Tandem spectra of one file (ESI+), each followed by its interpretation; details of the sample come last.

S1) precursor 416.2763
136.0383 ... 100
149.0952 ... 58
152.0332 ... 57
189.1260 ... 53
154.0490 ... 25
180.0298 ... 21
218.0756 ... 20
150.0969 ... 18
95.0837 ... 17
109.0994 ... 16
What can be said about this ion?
Ion C25H38NO4+, likely [M+H]+ of C25H37NO4; structure open. Likely class: Benzene and substituted derivatives. A better scan would help confirm this. Estimated probability 0.88. It comes off at 8.3 min.
Peaks: 136.0383 C7H6NO2+; 149.0952 C10H13O+; 152.0332 C7H6NO3+; 154.0490 C7H8NO3+; 189.1260 C13H17O+

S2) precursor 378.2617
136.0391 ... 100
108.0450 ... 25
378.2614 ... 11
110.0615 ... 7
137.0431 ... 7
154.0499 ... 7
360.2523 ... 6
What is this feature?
Ion C22H36NO4+, likely [M+H]+ of C22H35NO4; structure open. A better scan would help confirm this. Estimated probability 0.70. It comes off at 8.4 min.
Peaks: 108.0450 C6H6NO+; 136.0391 C7H6NO2+; 154.0499 C7H8NO3+; 360.2523 C22H34NO3+ (H2O lost); 378.2614 C22H36NO4+ precursor

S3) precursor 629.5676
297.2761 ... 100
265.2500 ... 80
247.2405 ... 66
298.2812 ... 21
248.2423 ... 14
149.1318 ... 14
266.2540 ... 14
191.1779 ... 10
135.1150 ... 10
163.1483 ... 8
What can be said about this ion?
Small ions: 163.1483 C12H19+, 149.1318 C11H17+. It comes off at 8.5 min.

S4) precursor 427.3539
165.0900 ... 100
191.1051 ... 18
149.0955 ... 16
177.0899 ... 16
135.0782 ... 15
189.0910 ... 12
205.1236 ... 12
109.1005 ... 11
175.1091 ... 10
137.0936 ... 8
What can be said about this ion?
Ion C29H47O2+, likely [M+H]+ of C29H46O2; structure open. A better scan would help confirm this. Estimated probability 0.72. It comes off at 8.6 min.
Peaks: 109.1005 C8H13+; 149.0955 C10H13O+; 165.0900 C10H13O2+; 177.0899 C11H13O2+; 189.0910 C12H13O2+; 191.1051 C12H15O2+

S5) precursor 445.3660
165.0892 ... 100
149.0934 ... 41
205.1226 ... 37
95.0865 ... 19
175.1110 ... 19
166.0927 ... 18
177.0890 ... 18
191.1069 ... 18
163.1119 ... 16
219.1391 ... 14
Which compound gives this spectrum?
Composition C29H49O3+; not identified further. A better scan would help confirm this. Much of the strong signal is not assigned to this ion. It comes off at 8.6 min.

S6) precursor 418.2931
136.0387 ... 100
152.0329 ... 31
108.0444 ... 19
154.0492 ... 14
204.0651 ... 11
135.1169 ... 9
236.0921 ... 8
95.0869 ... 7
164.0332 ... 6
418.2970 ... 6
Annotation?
A weak lead: FA 18:1 amide of 5-aminosalicylic acid, C25H39NO4, [M+H]+. Estimated probability 0.51. It comes off at 8.8 min.
Peaks: 108.0444 C6H6NO+; 135.1169 C10H15+; 136.0387 C7H6NO2+; 152.0329 C7H6NO3+; 154.0492 C7H8NO3+; 164.0332 C8H6NO3+; 204.0651 C11H10NO3+; 418.2970 C25H40NO4+ precursor

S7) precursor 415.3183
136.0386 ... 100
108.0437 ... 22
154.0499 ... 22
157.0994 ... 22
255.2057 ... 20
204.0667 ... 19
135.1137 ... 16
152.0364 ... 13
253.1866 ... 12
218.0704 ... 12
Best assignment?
Small ions: 154.0499 C7H8NO3+. It comes off at 8.9 min.

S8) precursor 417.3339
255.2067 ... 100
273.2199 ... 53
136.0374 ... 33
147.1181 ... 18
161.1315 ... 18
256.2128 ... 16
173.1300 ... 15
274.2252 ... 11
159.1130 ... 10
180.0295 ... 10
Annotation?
Composition C27H45O3+; not identified further. A better scan would help confirm this. Much of the strong signal is not assigned to this ion. It comes off at 9.0 min.

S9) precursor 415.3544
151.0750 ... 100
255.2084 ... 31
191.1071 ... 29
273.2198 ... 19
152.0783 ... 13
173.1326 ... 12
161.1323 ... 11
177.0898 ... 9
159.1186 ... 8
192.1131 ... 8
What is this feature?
Small ions: 173.1326 C13H17+, 161.1323 C12H17+. It comes off at 9.1 min.

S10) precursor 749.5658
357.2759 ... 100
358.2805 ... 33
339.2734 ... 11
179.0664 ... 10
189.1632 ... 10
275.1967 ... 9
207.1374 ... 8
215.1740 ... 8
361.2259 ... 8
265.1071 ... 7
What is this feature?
Tentative composition C48H77O6+. This ion alone may not settle the call. It comes off at 9.1 min.

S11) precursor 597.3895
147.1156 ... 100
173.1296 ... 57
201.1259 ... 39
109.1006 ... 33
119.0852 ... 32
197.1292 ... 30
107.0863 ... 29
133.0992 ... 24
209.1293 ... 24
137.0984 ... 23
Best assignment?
Small ions: 119.0852 C9H11+, 109.1006 C8H13+. It comes off at 9.1 min.

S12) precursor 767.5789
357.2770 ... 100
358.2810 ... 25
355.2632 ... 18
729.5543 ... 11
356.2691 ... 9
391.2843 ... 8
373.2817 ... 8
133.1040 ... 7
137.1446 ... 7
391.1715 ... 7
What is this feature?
Tentative composition C48H79O7+. Estimated probability 0.58. It comes off at 9.2 min.
Peaks: 355.2632 C24H35O2+; 357.2770 C24H37O2+; 391.2843 C24H39O4+
Candidates for C48H78O7 [M+H]+, with the chance of each: CC(CCC(=O)OC1CCC2(C)C(C1)CC(O)C1C2CCC2(C)C(C(C)CCC(=O)O)CCC12)C1CCC2C3C(O)CC4CC(O)CCC4(C)C3CCC12C, p=10%; other, p=90%

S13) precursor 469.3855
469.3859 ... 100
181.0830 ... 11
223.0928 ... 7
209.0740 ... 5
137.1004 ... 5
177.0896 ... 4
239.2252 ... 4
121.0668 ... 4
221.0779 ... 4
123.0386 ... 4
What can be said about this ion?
Not annotated. It comes off at 10.0 min.

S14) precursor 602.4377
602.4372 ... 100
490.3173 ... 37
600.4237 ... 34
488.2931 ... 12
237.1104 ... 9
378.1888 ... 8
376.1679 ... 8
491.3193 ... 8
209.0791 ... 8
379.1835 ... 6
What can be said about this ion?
Tentative composition C36H60NO6+. It comes off at 10.3 min.

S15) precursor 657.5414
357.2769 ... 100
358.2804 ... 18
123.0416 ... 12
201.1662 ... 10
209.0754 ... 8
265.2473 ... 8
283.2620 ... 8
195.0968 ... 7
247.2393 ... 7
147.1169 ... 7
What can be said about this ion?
Likely CCCCCCCCC=CCCCCCCCC(=O)OC1CCC2(C)C(CCC3C2CC(O)C2(C)C(C(C)CCC(=O)O)CCC32)C1 or a close isomer (C42H72O5, [M+H]+). Likely class: Steroids and steroid derivatives. Estimated probability 0.74. It comes off at 10.3 min.
Peaks: 147.1169 C11H15+; 283.2620 C18H35O2+; 357.2769 C24H37O2+
Candidates for C42H72O5 [M+H]+, with the chance of each: CCCCCCCCC=CCCCCCCCC(=O)OC1CCC2(C)C(CCC3C2CC(O)C2(C)C(C(C)CCC(=O)O)CCC32)C1, p=17%; CCCCCCCCC=CCCCCCCCC(=O)OC1CCC2(C)C(C1)CC(O)C1C2CCC2(C)C(C(C)CCC(=O)O)CCC12 (in silico), p=6%; CCCCCCCCC=CCCCCCCCC(=O)OC1CC2CC(O)CCC2(C)C2CCC3(C)C(C(C)CCC(=O)O)CCC3C12, p=5%; other, p=72%

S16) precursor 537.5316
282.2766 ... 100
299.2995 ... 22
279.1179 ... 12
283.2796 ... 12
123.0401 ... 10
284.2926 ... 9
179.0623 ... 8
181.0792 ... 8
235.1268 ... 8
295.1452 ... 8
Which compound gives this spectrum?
Tentative composition C34H69N2O2+. It comes off at 10.5 min.

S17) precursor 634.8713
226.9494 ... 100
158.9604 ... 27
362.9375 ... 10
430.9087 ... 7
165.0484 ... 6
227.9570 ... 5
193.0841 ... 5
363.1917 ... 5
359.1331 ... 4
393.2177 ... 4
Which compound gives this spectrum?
Likely inorganic or metal-containing ion. Estimated probability 0.80. It comes off at 13.2 min.

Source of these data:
Listed for the study as a whole: Homo sapiens, Bacteria
MS platform: Orbitrap Fusion
Preparation in this study: Fecal samples; TMT MS3 quantitative proteomics on Orbitrap Fusion; metabolomics by LC-MS/MS on Bruker Maxis qTOF.
Project: UC Severity Multiomics MSV000082094
Repository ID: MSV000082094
